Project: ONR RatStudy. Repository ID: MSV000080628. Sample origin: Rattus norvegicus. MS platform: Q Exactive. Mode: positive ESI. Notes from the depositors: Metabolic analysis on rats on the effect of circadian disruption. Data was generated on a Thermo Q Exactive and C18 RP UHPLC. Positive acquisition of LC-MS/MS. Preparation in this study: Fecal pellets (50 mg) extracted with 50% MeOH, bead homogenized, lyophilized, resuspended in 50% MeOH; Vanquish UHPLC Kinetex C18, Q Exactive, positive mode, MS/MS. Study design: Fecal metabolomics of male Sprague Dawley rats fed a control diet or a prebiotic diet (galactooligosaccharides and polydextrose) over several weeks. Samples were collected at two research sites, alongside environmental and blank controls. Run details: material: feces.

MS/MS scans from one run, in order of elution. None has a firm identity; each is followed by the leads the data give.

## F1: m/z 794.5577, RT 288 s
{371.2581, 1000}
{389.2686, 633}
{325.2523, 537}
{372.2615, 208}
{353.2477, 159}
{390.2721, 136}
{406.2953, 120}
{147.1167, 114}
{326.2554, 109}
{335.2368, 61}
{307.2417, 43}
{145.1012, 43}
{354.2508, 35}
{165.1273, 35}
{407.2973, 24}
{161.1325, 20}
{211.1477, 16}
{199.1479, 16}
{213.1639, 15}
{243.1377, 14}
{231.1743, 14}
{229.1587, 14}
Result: [2M+NH4]+ of C24H36O4; best candidate, uncertain: 3,12-Diketocholanic acid, CC(CCC(=O)O)C1CCC2C3CCC4CC(=O)CCC4(C)C3CC(=O)C12C. This ion alone may not settle the call.
Peak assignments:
406.2953 = C24H40NO4+
389.2686 = C24H37O4+
371.2581 = C24H35O3+
353.2477 = C24H33O2+
335.2368 = C24H31O+
325.2523 = C23H33O+
307.2417 = C23H31+
147.1167 = C11H15+
145.1012 = C11H13+

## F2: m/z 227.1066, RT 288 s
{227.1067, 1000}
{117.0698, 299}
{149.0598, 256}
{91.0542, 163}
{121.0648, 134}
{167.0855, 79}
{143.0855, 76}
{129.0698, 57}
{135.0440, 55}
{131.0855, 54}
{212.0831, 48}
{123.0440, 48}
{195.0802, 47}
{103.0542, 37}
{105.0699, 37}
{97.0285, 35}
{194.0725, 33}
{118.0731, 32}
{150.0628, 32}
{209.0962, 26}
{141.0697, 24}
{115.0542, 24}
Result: [M+H]+ of C15H14O2; best candidate, uncertain: Pinosylvin methyl ether, COc1cc(O)cc(C=Cc2ccccc2)c1.
Peak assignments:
227.1067 = precursor
209.0962 = C15H13O+ (loss of H2O)
195.0802 = C14H11O+ (loss of CH4O)
167.0855 = C13H11+ (loss of C2H4O2)
149.0598 = C9H9O2+ (loss of C6H6)
143.0855 = C11H11+ (loss of C4H4O2)
141.0697 = C11H9+ (loss of C4H6O2)
135.0440 = C8H7O2+ (loss of C7H8)
131.0855 = C10H11+ (loss of C5H4O2)
129.0698 = C10H9+ (loss of C5H6O2)
123.0440 = C7H7O2+
121.0648 = C8H9O+
117.0698 = C9H9+
115.0542 = C9H7+
105.0699 = C8H9+
103.0542 = C8H7+
97.0285 = C5H5O2+
91.0542 = C7H7+
Structure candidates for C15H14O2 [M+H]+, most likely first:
Pinosylvin methyl ether, COc1cc(O)cc(C=Cc2ccccc2)c1: 65%
C=C1C(OC)=CC(=O)C1C=Cc1ccccc1: 4%
5-methoxy-2-[(E)-2-phenylethenyl]phenol, COc1ccc(C=Cc2ccccc2)c(O)c1: 3%
other: 28%

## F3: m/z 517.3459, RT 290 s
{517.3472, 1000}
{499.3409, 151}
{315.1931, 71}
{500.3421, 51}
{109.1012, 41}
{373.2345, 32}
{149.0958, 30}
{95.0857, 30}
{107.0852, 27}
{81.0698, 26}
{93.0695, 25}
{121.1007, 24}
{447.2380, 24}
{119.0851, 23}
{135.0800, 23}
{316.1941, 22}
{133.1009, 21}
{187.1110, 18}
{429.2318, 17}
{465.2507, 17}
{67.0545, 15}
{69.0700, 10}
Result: Ion formula probably C29H50NaO6+.
Peak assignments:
517.3472 = precursor
499.3409 = C29H48NaO5+ (loss of H2O)
373.2345 = C21H34NaO4+
315.1931 = C18H28NaO3+
149.0958 = C10H13O+
135.0800 = C9H11O+
133.1009 = C10H13+
121.1007 = C9H13+
119.0851 = C9H11+
109.1012 = C8H13+
107.0852 = C8H11+
95.0857 = C7H11+
93.0695 = C7H9+
81.0698 = C6H9+
69.0700 = C5H9+
67.0545 = C5H7+

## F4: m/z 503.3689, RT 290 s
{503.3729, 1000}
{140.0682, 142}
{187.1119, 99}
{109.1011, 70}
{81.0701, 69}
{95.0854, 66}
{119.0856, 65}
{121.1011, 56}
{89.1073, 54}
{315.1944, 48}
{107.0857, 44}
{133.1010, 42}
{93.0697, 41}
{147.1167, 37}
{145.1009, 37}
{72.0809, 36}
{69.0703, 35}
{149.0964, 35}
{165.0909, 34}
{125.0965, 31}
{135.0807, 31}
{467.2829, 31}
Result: Ion formula probably C31H51O5+. This scan alone may not settle the call.
Peak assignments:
503.3729 = precursor
315.1944 = C20H27O3+
187.1119 = C13H15O+
165.0909 = C10H13O2+
149.0964 = C10H13O+
147.1167 = C11H15+
145.1009 = C11H13+
135.0807 = C9H11O+
133.1010 = C10H13+
125.0965 = C8H13O+
121.1011 = C9H13+
119.0856 = C9H11+
109.1011 = C8H13+
107.0857 = C8H11+
95.0854 = C7H11+
93.0697 = C7H9+
81.0701 = C6H9+
69.0703 = C5H9+

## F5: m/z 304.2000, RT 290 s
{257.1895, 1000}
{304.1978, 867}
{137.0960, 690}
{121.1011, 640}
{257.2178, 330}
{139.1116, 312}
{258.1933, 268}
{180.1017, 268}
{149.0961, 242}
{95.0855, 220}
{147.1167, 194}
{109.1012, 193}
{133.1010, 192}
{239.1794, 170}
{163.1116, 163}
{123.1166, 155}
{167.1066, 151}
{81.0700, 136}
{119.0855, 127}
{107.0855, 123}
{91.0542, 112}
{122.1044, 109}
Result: Ranked ion formulas (unconfirmed): C17H26N3O2+ (85% of fragment height). Small ions: 147.1167 C11H15+, 133.1010 C10H13+, 123.1166 C9H15+, 121.1011 C9H13+, 119.0855 C9H11+, 109.1012 C8H13+, 107.0855 C8H11+, 95.0855 C7H11+, 91.0542 C7H7+, 81.0700 C6H9+.

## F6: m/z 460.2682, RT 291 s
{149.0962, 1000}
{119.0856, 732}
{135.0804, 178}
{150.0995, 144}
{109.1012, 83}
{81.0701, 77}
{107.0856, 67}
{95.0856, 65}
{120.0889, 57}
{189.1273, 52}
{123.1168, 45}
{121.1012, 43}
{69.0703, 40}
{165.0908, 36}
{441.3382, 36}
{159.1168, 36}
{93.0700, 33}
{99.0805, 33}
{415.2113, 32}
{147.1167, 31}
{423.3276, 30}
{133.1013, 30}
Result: Likely formula C26H34O6 ([M+NH4]+, ion C26H38NO6+).
Peak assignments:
189.1273 = C13H17O+
149.0962 = C10H13O+
135.0804 = C9H11O+
123.1168 = C9H15+
121.1012 = C9H13+
119.0856 = C9H11+
109.1012 = C8H13+
107.0856 = C8H11+
95.0856 = C7H11+
81.0701 = C6H9+

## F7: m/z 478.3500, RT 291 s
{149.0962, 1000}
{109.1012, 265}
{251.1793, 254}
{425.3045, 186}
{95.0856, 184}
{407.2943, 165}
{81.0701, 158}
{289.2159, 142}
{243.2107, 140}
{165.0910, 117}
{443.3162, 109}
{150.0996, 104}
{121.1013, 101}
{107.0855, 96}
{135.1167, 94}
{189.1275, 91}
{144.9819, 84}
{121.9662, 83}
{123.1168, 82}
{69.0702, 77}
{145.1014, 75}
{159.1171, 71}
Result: Ion formula probably C28H48NO5+. This ion alone may not settle the call.
Peak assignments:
443.3162 = C28H43O4+ (loss of H2O + NH3)
425.3045 = C28H41O3+ (loss of 2 H2O + NH3)
407.2943 = C28H39O2+ (loss of H9NO3)
289.2159 = C19H29O2+
251.1793 = C19H23+
243.2107 = C18H27+
189.1275 = C13H17O+
165.0910 = C10H13O2+
159.1171 = C12H15+
149.0962 = C10H13O+
145.1014 = C11H13+
135.1167 = C10H15+
123.1168 = C9H15+
121.1013 = C9H13+
109.1012 = C8H13+
107.0855 = C8H11+
95.0856 = C7H11+
81.0701 = C6H9+
69.0702 = C5H9+

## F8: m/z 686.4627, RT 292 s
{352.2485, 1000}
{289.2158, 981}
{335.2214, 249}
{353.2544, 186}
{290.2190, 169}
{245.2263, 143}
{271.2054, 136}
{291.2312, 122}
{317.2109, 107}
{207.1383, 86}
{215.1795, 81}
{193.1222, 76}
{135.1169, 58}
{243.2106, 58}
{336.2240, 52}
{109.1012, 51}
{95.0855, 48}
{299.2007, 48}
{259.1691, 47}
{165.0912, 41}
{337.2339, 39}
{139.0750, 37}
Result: Ranked ion formulas (unconfirmed): C40H64NO8+ (91% of fragment height). Small ions: 135.1169 C10H15+, 109.1012 C8H13+.

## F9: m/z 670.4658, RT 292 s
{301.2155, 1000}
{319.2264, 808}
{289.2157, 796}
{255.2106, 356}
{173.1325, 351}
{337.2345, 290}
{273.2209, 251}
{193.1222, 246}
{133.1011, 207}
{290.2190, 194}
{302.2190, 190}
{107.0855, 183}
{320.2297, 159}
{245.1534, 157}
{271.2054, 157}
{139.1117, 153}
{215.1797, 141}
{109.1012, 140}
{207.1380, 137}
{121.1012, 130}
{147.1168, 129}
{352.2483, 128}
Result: Small ions: 173.1325 C13H17+, 147.1168 C11H15+, 133.1011 C10H13+, 121.1012 C9H13+, 109.1012 C8H13+, 107.0855 C8H11+.

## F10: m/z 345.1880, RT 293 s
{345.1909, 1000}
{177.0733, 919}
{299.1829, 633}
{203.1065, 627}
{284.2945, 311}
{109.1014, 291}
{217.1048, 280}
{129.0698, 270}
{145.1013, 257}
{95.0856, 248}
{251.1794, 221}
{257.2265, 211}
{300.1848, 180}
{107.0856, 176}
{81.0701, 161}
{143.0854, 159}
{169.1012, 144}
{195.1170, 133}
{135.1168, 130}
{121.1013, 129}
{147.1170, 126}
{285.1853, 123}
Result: Likely formula C21H28O2S ([M+H]+, ion C21H29O2S+).
Peak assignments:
345.1909 = precursor
299.1829 = C20H27S+ (loss of CH2O2)
285.1853 = C19H25O2+ (loss of C2H4S)
257.2265 = C19H29+ (loss of C2O2S)
251.1794 = C19H23+ (loss of C2H6O2S)
217.1048 = C14H17S+
203.1065 = C13H15O2+
195.1170 = C15H15+
177.0733 = C11H13S+
169.1012 = C13H13+
147.1170 = C11H15+
145.1013 = C11H13+
143.0854 = C11H11+
135.1168 = C10H15+
129.0698 = C10H9+
121.1013 = C9H13+
109.1014 = C8H13+
107.0856 = C8H11+
95.0856 = C7H11+
81.0701 = C6H9+

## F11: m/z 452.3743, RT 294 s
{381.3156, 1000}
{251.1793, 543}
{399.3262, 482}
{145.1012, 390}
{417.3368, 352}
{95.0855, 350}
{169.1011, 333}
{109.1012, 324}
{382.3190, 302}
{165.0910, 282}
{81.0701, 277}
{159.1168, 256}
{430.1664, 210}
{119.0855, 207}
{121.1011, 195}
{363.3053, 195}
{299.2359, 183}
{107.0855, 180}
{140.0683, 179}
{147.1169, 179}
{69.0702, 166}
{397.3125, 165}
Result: Likely formula C27H46O4 ([M+NH4]+, ion C27H50NO4+).
Peak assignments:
417.3368 = C27H45O3+ (loss of H2O + NH3)
399.3262 = C27H43O2+ (loss of 2 H2O + NH3)
381.3156 = C27H41O+ (loss of H9NO3)
363.3053 = C27H39+ (loss of H11NO4)
169.1011 = C13H13+
165.0910 = C10H13O2+
159.1168 = C12H15+
147.1169 = C11H15+
145.1012 = C11H13+
121.1011 = C9H13+
119.0855 = C9H11+
109.1012 = C8H13+
107.0855 = C8H11+
95.0855 = C7H11+
81.0701 = C6H9+
69.0702 = C5H9+
Structure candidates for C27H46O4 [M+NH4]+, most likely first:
CC(CO)CCCC(C)C1CCC2C3C(O)C=C4CC(O)CCC4(C)C3CC(O)C12C: 8%
5-Cholestene-3beta,7alpha,12alpha,25-tetrol, CC(CCCC(C)(C)O)C1CCC2C3C(O)C=C4CC(O)CCC4(C)C3CC(O)C12C: 5%
other: 87%

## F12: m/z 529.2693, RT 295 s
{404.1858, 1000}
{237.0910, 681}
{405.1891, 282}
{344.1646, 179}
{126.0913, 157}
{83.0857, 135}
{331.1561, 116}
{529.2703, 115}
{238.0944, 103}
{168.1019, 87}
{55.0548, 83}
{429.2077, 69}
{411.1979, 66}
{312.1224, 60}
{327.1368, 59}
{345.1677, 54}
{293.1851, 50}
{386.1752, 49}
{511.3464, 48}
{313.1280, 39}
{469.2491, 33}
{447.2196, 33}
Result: Small ions: 83.0857 C6H11+, 55.0548 C4H7+.

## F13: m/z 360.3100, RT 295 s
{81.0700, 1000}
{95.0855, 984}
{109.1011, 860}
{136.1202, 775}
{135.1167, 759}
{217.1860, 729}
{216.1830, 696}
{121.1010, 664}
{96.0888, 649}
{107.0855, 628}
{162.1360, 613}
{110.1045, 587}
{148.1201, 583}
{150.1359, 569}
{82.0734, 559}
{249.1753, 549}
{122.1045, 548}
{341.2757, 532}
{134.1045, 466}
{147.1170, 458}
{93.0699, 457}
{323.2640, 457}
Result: The ion is C20H42NO4+. This scan alone may not settle the call.

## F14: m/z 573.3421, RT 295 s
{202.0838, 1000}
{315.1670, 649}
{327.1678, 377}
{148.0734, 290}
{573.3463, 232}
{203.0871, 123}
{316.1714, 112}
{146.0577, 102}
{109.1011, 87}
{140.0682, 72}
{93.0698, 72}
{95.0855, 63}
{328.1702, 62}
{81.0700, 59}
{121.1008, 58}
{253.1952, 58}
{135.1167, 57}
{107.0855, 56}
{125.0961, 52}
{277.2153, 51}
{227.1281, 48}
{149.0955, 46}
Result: Small ions: 135.1167 C10H15+, 109.1011 C8H13+, 107.0855 C8H11+, 95.0855 C7H11+, 93.0698 C7H9+, 81.0700 C6H9+.

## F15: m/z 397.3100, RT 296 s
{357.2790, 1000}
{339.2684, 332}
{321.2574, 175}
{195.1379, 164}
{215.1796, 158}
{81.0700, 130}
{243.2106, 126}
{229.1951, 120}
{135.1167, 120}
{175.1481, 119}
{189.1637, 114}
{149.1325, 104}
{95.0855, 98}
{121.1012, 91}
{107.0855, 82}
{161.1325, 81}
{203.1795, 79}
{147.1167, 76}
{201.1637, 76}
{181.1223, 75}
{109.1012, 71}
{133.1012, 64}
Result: Likely formula C27H44O4 ([M+H-2H2O]+, ion C27H41O2+).
Peak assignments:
357.2790 = C24H37O2+ (loss of C3H4)
339.2684 = C24H35O+ (loss of C3H6O)
321.2574 = C24H33+ (loss of C3H8O2)
243.2106 = C18H27+
229.1951 = C17H25+
215.1796 = C16H23+
203.1795 = C15H23+
201.1637 = C15H21+
195.1379 = C12H19O2+
189.1637 = C14H21+
181.1223 = C11H17O2+
175.1481 = C13H19+
161.1325 = C12H17+
149.1325 = C11H17+
147.1167 = C11H15+
135.1167 = C10H15+
133.1012 = C10H13+
121.1012 = C9H13+
109.1012 = C8H13+
107.0855 = C8H11+
95.0855 = C7H11+
81.0700 = C6H9+
Structure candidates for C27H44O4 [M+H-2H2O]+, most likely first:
C=CCOC(=O)CCC(C)C1CCC2C3CCC4CC(O)CCC4(C)C3CC(O)C12C: 35%
C=CCC1C(O)C2C3CCC(C(C)CCC(=O)O)C3(C)CCC2C2(C)CCC(O)CC12: 5%
Isolithocholic acid, acetate-methyl ester, COC(=O)CCC(C)C1CCC2C3CCC4CC(OC(C)=O)CCC4(C)C3CCC12C: 4%
CC(=O)OC1CC2CC(C)CCC2(C)C2CCC3(C)C(C(C)CCC(=O)O)CCC3C12: 4%
other: 52%

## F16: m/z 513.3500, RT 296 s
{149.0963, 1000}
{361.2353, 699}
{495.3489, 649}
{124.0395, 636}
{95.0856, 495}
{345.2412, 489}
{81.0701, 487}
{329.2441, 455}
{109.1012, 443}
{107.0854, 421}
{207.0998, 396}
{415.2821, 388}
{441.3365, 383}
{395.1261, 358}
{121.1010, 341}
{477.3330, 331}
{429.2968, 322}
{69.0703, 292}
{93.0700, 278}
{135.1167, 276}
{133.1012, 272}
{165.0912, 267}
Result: Small ions: 135.1167 C10H15+, 133.1012 C10H13+, 121.1010 C9H13+, 109.1012 C8H13+, 107.0854 C8H11+, 95.0856 C7H11+, 93.0700 C7H9+, 81.0701 C6H9+, 69.0703 C5H9+.

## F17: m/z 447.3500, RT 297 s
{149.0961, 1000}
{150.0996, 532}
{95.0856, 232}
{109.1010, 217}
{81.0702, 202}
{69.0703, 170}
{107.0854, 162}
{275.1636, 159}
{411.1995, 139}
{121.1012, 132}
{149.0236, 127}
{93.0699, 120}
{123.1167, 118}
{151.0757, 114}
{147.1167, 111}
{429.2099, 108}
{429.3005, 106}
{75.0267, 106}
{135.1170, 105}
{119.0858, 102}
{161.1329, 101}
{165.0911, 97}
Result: Ion formula probably C28H47O4+. This scan alone may not settle the call.
Peak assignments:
275.1636 = C17H23O3+
165.0911 = C10H13O2+
161.1329 = C12H17+
151.0757 = C9H11O2+
149.0961 = C10H13O+
149.0236 = C8H5O3+
147.1167 = C11H15+
135.1170 = C10H15+
123.1167 = C9H15+
121.1012 = C9H13+
119.0858 = C9H11+
109.1010 = C8H13+
107.0854 = C8H11+
95.0856 = C7H11+
93.0699 = C7H9+
81.0702 = C6H9+
69.0703 = C5H9+

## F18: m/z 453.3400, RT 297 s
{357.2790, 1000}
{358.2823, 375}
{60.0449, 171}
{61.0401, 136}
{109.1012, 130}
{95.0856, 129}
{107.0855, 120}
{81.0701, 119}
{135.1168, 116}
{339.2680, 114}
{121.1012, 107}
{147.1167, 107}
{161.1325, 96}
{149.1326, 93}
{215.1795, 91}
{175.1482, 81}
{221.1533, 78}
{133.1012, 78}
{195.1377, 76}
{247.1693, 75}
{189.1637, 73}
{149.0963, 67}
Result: Ion formula probably C30H45O3+. The call may need more than this one scan.
Peak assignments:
357.2790 = C24H37O2+ (loss of C6H8O)
339.2680 = C24H35O+
247.1693 = C16H23O2+
221.1533 = C14H21O2+
215.1795 = C16H23+
195.1377 = C12H19O2+
189.1637 = C14H21+
175.1482 = C13H19+
161.1325 = C12H17+
149.1326 = C11H17+
149.0963 = C10H13O+
147.1167 = C11H15+
135.1168 = C10H15+
133.1012 = C10H13+
121.1012 = C9H13+
109.1012 = C8H13+
107.0855 = C8H11+
95.0856 = C7H11+
81.0701 = C6H9+

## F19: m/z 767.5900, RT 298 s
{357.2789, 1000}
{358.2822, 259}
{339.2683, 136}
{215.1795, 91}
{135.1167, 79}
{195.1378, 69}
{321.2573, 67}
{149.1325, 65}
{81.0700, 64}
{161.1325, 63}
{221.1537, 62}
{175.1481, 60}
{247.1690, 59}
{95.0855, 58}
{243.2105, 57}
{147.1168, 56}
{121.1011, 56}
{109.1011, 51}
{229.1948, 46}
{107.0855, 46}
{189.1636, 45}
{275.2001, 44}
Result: Tentatively CC(CCC(=O)OC1CCC2(C)C(CCC3C2CC(O)C2(C)C(C(C)CCC(=O)O)CCC32)C1)C1CCC2C3CCC4CC(O)CCC4(C)C3CC(O)C12C or a related isomer (C48H78O7, [M+H]+).
Peak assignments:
357.2789 = C24H37O2+
339.2683 = C24H35O+
321.2573 = C24H33+
275.2001 = C18H27O2+
247.1690 = C16H23O2+
243.2105 = C18H27+
229.1948 = C17H25+
221.1537 = C14H21O2+
215.1795 = C16H23+
195.1378 = C12H19O2+
189.1636 = C14H21+
175.1481 = C13H19+
161.1325 = C12H17+
149.1325 = C11H17+
147.1168 = C11H15+
135.1167 = C10H15+
121.1011 = C9H13+
109.1011 = C8H13+
107.0855 = C8H11+
95.0855 = C7H11+
81.0700 = C6H9+

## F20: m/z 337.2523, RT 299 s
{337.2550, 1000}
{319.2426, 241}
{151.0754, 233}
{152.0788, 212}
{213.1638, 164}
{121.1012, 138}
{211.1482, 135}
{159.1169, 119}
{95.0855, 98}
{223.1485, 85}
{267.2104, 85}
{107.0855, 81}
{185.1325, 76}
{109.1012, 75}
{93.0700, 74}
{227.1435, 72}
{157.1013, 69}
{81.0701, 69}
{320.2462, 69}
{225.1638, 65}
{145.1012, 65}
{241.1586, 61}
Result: Precursor loses H2O to 319.2426. Small ions: 159.1169 C12H15+, 157.1013 C12H13+, 145.1012 C11H13+, 121.1012 C9H13+, 109.1012 C8H13+, 107.0855 C8H11+, 95.0855 C7H11+, 93.0700 C7H9+, 81.0701 C6H9+.

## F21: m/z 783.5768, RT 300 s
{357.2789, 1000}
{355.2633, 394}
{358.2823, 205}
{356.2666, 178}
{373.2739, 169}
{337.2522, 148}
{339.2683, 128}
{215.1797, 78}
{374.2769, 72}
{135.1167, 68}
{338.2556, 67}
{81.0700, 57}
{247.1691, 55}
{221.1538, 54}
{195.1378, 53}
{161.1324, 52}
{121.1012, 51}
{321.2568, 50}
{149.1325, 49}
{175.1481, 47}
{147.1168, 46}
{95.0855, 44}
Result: Tentatively CC(CCC(=O)O)C1CCC2C3C(O)CC4CC(OC(=O)CCC(C)C5CCC6C7C(O)CC8CC(O)CCC8(C)C7CC(O)C56C)CCC4(C)C3CCC12C or a related isomer (C48H78O8, [M+H]+).
Peak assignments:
373.2739 = C24H37O3+
357.2789 = C24H37O2+
355.2633 = C24H35O2+
339.2683 = C24H35O+
337.2522 = C24H33O+
321.2568 = C24H33+
247.1691 = C16H23O2+
221.1538 = C14H21O2+
215.1797 = C16H23+
195.1378 = C12H19O2+
175.1481 = C13H19+
161.1324 = C12H17+
149.1325 = C11H17+
147.1168 = C11H15+
135.1167 = C10H15+
121.1012 = C9H13+
95.0855 = C7H11+
81.0700 = C6H9+
Structure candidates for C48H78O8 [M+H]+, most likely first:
CC(CCC(=O)O)C1CCC2C3C(O)CC4CC(OC(=O)CCC(C)C5CCC6C7C(O)CC8CC(O)CCC8(C)C7CC(O)C56C)CCC4(C)C3CCC12C: 38%
CC(CCC(=O)OC1CCC2(C)C(C1)CC(O)C1C2CC(O)C2(C)C(C(C)CCC(=O)O)CCC12)C1CCC2C3CCC4CC(O)CCC4(C)C3CC(O)C12C: 10%
CC(CCC(=O)OC1CCC2(C)C(C1)CC(O)C1C2CC(O)C2(C)C(C(C)CCC(=O)O)CCC12)C1CCC2C3C(O)CC4CC(O)CCC4(C)C3CCC12C: 7%
other: 45%

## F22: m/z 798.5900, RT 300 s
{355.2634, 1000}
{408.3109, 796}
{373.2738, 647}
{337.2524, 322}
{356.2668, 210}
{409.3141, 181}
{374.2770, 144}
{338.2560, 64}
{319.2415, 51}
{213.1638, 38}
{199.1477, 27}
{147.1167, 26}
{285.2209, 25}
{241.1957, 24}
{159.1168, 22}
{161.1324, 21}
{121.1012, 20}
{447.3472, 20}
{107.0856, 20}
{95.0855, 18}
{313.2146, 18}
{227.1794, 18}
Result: Ion formula probably C48H80NO8+. This ion alone may not settle the call.
Peak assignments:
408.3109 = C24H42NO4+
373.2738 = C24H37O3+
355.2634 = C24H35O2+
337.2524 = C24H33O+
319.2415 = C24H31+
